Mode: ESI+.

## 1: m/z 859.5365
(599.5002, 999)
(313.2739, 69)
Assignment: Tentatively the lipid PI 36:4 (C45H79O13P, [M+H]+). Estimated probability 0.53. Retention 309 s.
Fragment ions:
  313.2739 C19H37O3+
  599.5002 C39H67O4+

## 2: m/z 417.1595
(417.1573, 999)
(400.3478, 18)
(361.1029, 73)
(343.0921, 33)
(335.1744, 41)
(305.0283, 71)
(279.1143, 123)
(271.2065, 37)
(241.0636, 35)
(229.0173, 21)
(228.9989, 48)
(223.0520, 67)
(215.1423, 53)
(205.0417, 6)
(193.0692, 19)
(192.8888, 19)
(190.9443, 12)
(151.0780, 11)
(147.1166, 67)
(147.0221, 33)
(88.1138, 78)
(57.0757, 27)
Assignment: Composition C19H31O6P2+; not identified further. This scan alone may not settle the call. Retention 310 s.

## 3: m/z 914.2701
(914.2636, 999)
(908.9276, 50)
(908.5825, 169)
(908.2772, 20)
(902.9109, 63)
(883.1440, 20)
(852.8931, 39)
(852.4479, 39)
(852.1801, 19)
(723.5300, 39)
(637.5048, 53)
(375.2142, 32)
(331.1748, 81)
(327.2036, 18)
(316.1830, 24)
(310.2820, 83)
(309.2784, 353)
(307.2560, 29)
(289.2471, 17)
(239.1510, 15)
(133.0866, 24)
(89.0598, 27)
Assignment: By mass alone: 133.0866 C6H13O3+, 89.0598 C4H9O2+. Formula: undetermined. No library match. Retention 312 s.

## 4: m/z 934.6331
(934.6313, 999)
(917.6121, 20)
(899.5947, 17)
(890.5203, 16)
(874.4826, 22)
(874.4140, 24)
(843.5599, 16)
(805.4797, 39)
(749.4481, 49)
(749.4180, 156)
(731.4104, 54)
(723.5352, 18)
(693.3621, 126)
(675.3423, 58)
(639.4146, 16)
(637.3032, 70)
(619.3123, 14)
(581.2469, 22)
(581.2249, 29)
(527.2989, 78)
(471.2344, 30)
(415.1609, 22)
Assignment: Precursor loses NH3 to 917.6121, H2O + NH3 to 899.5947. Formula: undetermined. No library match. Retention 320 s.

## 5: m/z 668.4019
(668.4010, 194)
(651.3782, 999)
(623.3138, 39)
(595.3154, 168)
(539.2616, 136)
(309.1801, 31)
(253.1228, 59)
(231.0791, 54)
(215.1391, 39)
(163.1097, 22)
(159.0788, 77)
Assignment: Precursor loses NH3 to 651.3782. Tentative formulas, best first: C39H55N3NaO5+ (82% of fragment height). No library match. Retention 324 s.

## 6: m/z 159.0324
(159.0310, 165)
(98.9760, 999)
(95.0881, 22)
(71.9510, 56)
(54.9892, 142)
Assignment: Reads as inorganic or metal-containing ion. Estimated probability 0.80. Retention 326 s.

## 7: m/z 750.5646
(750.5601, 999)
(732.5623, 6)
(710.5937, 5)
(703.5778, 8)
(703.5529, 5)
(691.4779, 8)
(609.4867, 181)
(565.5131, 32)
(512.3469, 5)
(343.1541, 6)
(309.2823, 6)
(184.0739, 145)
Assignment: Best ion formula, uncertain: C40H81NO9P+. Estimated probability 0.56. Retention 352 s.
Fragment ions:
  184.0739 C5H15NO4P+
  609.4867 C33H70O7P+ (C7H11NO2 lost)
  750.5601 precursor

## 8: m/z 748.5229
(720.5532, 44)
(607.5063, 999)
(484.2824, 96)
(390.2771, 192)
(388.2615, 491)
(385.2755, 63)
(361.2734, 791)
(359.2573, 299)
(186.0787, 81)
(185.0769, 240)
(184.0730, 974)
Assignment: Composition C43H75NO7P+; not identified further. Likely class: Glycerophospholipids. Estimated probability 0.99. Retention 380 s.
Fragment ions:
  184.0730 C5H15NO4P+
  359.2573 C23H35O3+
  361.2734 C23H37O3+
  385.2755 C25H37O3+
  484.2824 C25H43NO6P+

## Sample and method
Sample origin: Rattus norvegicus
Sample metadata: sex: Male; material: plasma; method: RP LC-QTOF; strain: high capacity runner (HCR); treatment: untrained control; time: 4 week of age
Data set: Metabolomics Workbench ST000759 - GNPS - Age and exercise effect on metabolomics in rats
